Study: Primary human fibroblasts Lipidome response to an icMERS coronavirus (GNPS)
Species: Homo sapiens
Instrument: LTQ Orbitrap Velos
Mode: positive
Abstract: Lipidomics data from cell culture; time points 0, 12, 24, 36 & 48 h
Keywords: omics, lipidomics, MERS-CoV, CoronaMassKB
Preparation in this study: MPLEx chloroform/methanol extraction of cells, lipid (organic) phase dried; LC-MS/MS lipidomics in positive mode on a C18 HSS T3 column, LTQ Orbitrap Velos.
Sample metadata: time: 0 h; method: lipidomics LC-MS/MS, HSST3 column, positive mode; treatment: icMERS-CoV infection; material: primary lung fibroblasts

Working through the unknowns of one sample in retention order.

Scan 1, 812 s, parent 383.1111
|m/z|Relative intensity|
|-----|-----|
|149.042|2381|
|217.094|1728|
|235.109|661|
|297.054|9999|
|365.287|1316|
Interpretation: No annotation.

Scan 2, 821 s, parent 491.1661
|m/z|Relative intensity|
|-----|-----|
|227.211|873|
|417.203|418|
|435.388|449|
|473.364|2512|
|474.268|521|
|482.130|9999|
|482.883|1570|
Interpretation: Tentative composition C26H28NaO8+. Another ion of the same compound would help confirm this. Much of the strong signal is not assigned to this ion.

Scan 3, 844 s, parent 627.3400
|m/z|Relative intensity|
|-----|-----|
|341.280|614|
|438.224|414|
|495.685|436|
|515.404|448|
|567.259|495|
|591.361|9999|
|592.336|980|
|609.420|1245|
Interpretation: Tentative composition C38H47N2O6+. Another ion of the same compound would help confirm this. Much of the strong signal is not assigned to this ion.

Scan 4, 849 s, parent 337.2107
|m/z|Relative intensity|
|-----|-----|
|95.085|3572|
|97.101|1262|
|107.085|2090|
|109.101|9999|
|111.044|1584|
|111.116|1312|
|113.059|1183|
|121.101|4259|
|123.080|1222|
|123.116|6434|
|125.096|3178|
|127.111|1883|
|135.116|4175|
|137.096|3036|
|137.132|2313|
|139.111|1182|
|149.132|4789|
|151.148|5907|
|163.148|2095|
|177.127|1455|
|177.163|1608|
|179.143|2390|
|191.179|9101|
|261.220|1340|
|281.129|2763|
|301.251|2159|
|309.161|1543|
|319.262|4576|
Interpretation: By mass alone: 163.148 C12H19+, 151.148 C11H19+, 149.132 C11H17+, 137.132 C10H17+, 135.116 C10H15+, 123.116 C9H15+, 121.101 C9H13+, 111.116 C8H15+, 109.101 C8H13+, 107.085 C8H11+, 97.101 C7H13+, 95.085 C7H11+. Candidate ion formulas, none certain: C18H29N2O4+ 0.22.

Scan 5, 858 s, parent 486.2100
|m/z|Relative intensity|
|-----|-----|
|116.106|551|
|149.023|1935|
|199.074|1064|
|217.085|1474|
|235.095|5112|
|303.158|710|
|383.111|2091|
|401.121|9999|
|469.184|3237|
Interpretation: Tentative composition C26H32NO8+. Estimated probability 0.81.
Fragment ions: m/z 469.184 C26H29O8+ (loss of NH3) | m/z 401.121 C21H21O8+ (loss of C5H11N) | m/z 383.111 C21H19O7+ | m/z 303.158 C18H23O4+ | m/z 235.095 C13H15O4+ | m/z 217.085 C13H13O3+ | m/z 199.074 C13H11O2+ | m/z 149.023 C8H5O3+

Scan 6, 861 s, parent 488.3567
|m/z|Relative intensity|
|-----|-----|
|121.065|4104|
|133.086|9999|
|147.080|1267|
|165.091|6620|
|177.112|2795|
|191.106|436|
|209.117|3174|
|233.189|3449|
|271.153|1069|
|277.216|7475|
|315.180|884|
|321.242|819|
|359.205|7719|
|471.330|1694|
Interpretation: Tentatively CC(C)(C)CC(C)(C)c1ccc(OCCOCCOCCOCCOCCOCCO)cc1 or a related isomer (C26H46O7, [M+NH4]+). Class: Benzene and substituted derivatives. Estimated probability 0.53.
Chance of each structure for C26H46O7 [M+NH4]+: CC(C)(C)CC(C)(C)c1ccc(OCCOCCOCCOCCOCCOCCO)cc1 (0.42) | other (0.58)
Fragment ions: m/z 471.330 C26H47O7+ (loss of NH3) | m/z 359.205 C18H31O7+ | m/z 315.180 C16H27O6+ | m/z 271.153 C14H23O5+ | m/z 233.189 C16H25O+ | m/z 209.117 C12H17O3+ | m/z 191.106 C12H15O2+ | m/z 165.091 C10H13O2+ | m/z 147.080 C10H11O+ | m/z 121.065 C8H9O+

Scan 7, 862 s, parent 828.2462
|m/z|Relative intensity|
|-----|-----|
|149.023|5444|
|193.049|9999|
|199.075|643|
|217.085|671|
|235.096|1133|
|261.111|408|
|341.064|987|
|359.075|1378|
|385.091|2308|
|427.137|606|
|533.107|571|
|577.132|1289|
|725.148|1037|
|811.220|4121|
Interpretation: Likely formula C43H38O16 ([M+NH4]+, ion C43H42NO16+). Estimated probability 0.82.
Fragment ions: m/z 811.220 C43H39O16+ (loss of NH3) | m/z 725.148 C38H29O15+ | m/z 577.132 C30H25O12+ | m/z 533.107 C28H21O11+ | m/z 427.137 C23H23O8+ | m/z 385.091 C20H17O8+ | m/z 359.075 C18H15O8+ | m/z 341.064 C18H13O7+ | m/z 261.111 C15H17O4+ | m/z 235.096 C13H15O4+ | m/z 217.085 C13H13O3+ | m/z 199.075 C13H11O2+ | m/z 193.049 C10H9O4+ | m/z 149.023 C8H5O3+

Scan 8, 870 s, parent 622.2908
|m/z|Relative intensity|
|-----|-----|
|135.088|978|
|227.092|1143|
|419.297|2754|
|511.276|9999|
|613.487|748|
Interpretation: Likely formula C36H41ClO6 ([M+NH4]+, ion C36H45ClNO6+). This scan alone may not settle the call. Estimated probability 0.70.
Chance of each structure for C36H41ClO6 [M+NH4]+: CC(C)(c1ccc(O)cc1)c1ccc(OCC(O)COc2ccc(C(C)(C)c3ccc(OCC(O)CCl)cc3)cc2)cc1 (in silico) (0.14) | other (0.86)
Fragment ions: m/z 511.276 C35H40ClO+

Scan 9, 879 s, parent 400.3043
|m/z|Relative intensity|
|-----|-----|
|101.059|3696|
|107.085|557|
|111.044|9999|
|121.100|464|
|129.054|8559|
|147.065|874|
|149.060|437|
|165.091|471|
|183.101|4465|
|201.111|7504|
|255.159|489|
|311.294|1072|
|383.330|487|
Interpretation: Tentative composition C22H42NO5+. Estimated probability 0.86.
Fragment ions: m/z 311.294 C20H39O2+ (loss of C2H3NO3) | m/z 255.159 C14H23O4+ | m/z 201.111 C10H17O4+ | m/z 183.101 C10H15O3+ | m/z 165.091 C10H13O2+ | m/z 149.060 C9H9O2+ | m/z 147.065 C6H11O4+ | m/z 129.054 C6H9O3+ | m/z 121.100 C9H13+ | m/z 111.044 C6H7O2+ | m/z 107.085 C8H11+ | m/z 101.059 C5H9O2+

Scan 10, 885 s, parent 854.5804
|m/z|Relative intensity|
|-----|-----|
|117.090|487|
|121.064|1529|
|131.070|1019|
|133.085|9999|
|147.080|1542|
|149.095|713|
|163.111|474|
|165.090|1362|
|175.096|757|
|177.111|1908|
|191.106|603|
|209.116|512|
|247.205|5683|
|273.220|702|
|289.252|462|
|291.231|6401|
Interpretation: Tentatively CCCCCCCCCc1ccc(OCCOCCOCCOCCOCCOCCOCCOCCOCCOCCOCCOCCOCCOCCO)cc1 or a related isomer (C43H80O15, [M+NH4]+). Class: Phenol ethers. Estimated probability 0.52.
Chance of each structure for C43H80O15 [M+NH4]+: CCCCCCCCCc1ccc(OCCOCCOCCOCCOCCOCCOCCOCCOCCOCCOCCOCCOCCOCCO)cc1 (0.15) | CCC(C)CCC(CC)c1ccc(OCCOCCOCCOCCOCCOCCOCCOCCOCCOCCOCCOCCOCCOCCO)cc1 (0.04) | CCCCCCC(C)(C)c1ccc(OCCOCCOCCOCCOCCOCCOCCOCCOCCOCCOCCOCCOCCOCCO)cc1 (0.03) | other (0.78)
Fragment ions: m/z 291.231 C19H31O2+ | m/z 289.252 C20H33O+ | m/z 273.220 C19H29O+ | m/z 247.205 C17H27O+ | m/z 209.116 C12H17O3+ | m/z 191.106 C12H15O2+ | m/z 177.111 C8H17O4+ | m/z 175.096 C8H15O4+ | m/z 165.090 C10H13O2+ | m/z 163.111 C11H15O+ | m/z 149.095 C10H13O+ | m/z 147.080 C10H11O+ | m/z 133.085 C6H13O3+ | m/z 131.070 C6H11O3+ | m/z 121.064 C8H9O+ | m/z 117.090 C6H13O2+

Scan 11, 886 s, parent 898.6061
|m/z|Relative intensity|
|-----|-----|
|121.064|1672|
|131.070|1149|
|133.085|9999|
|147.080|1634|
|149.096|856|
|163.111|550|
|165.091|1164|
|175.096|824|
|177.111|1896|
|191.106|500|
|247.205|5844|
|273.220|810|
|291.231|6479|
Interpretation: Tentatively CCCCCCCCCc1ccc(OCCOCCOCCOCCOCCOCCOCCOCCOCCOCCOCCOCCOCCOCCOCCO)cc1 or a related isomer (C45H84O16, [M+NH4]+). Estimated probability 0.52.
Chance of each structure for C45H84O16 [M+NH4]+: CCCCCCCCCc1ccc(OCCOCCOCCOCCOCCOCCOCCOCCOCCOCCOCCOCCOCCOCCOCCO)cc1 (0.16) | CCCCCC(C)(CC)c1ccc(OCCOCCOCCOCCOCCOCCOCCOCCOCCOCCOCCOCCOCCOCCOCCO)cc1 (0.04) | other (0.80)
Fragment ions: m/z 291.231 C19H31O2+ | m/z 273.220 C19H29O+ | m/z 247.205 C17H27O+ | m/z 191.106 C12H15O2+ | m/z 177.111 C8H17O4+ | m/z 175.096 C8H15O4+ | m/z 165.091 C10H13O2+ | m/z 163.111 C11H15O+ | m/z 149.096 C10H13O+ | m/z 147.080 C10H11O+ | m/z 133.085 C6H13O3+ | m/z 131.070 C6H11O3+ | m/z 121.064 C8H9O+

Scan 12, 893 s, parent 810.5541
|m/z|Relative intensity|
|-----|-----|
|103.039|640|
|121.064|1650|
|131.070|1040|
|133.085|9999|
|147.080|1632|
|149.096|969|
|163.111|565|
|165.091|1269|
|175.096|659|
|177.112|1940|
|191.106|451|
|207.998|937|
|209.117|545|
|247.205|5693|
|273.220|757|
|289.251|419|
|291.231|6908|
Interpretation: Tentatively CCCCCCCCCc1ccc(OCCOCCOCCOCCOCCOCCOCCOCCOCCOCCOCCOCCOCCO)cc1 or a related isomer (C41H76O14, [M+NH4]+). Class: Phenol ethers. Estimated probability 0.53.
Chance of each structure for C41H76O14 [M+NH4]+: CCCCCCCCCc1ccc(OCCOCCOCCOCCOCCOCCOCCOCCOCCOCCOCCOCCOCCO)cc1 (0.28) | CCC(C)CCC(CC)c1ccc(OCCOCCOCCOCCOCCOCCOCCOCCOCCOCCOCCOCCOCCO)cc1 (0.06) | CCCCCCC(C)(C)c1ccc(OCCOCCOCCOCCOCCOCCOCCOCCOCCOCCOCCOCCOCCO)cc1 (0.05) | CCCCCC(C)(CC)c1ccc(OCCOCCOCCOCCOCCOCCOCCOCCOCCOCCOCCOCCOCCO)cc1 (0.04) | other (0.57)
Fragment ions: m/z 291.231 C19H31O2+ | m/z 289.251 C20H33O+ | m/z 273.220 C19H29O+ | m/z 247.205 C17H27O+ | m/z 209.117 C12H17O3+ | m/z 191.106 C12H15O2+ | m/z 177.112 C8H17O4+ | m/z 175.096 C8H15O4+ | m/z 165.091 C10H13O2+ | m/z 163.111 C11H15O+ | m/z 149.096 C10H13O+ | m/z 147.080 C10H11O+ | m/z 133.085 C6H13O3+ | m/z 131.070 C6H11O3+ | m/z 121.064 C8H9O+ | m/z 103.039 C4H7O3+

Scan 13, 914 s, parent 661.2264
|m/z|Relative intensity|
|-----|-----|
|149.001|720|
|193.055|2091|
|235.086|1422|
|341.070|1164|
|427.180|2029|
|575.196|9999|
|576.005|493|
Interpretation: Tentative composition C36H37O12+. This scan alone may not settle the call.

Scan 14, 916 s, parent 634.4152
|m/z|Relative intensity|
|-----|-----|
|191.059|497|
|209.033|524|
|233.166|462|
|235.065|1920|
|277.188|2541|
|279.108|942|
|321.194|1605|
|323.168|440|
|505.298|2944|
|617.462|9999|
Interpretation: Composition C32H60NO11+; not identified further. This scan alone may not settle the call. Much of the strong signal is not assigned to this ion.

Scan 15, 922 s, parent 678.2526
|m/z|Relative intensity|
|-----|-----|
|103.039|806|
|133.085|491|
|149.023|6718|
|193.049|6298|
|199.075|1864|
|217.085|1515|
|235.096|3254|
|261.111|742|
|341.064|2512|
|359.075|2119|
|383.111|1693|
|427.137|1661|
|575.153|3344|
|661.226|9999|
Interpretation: Likely formula C36H36O12 ([M+NH4]+, ion C36H40NO12+). Estimated probability 0.71.
Chance of each structure for C36H36O12 [M+NH4]+: CC1(C)COC(=O)c2ccc(cc2)C(=O)OCCOC(=O)c2ccc(cc2)C(=O)OCC(C)(C)COC(=O)c2ccc(cc2)C(=O)OC1 (in silico) (0.06) | CC1(C)COC(=O)c2cccc(c2)C(=O)OCCOC(=O)c2cccc(c2)C(=O)OCC(C)(C)COC(=O)c2cccc(c2)C(=O)OC1 (in silico) (0.05) | other (0.89)
Fragment ions: m/z 661.226 C36H37O12+ (loss of NH3) | m/z 575.153 C31H27O11+ | m/z 427.137 C23H23O8+ | m/z 383.111 C21H19O7+ | m/z 359.075 C18H15O8+ | m/z 341.064 C18H13O7+ | m/z 261.111 C15H17O4+ | m/z 235.096 C13H15O4+ | m/z 217.085 C13H13O3+ | m/z 199.075 C13H11O2+ | m/z 193.049 C10H9O4+ | m/z 149.023 C8H5O3+ | m/z 133.085 C6H13O3+ | m/z 103.039 C4H7O3+
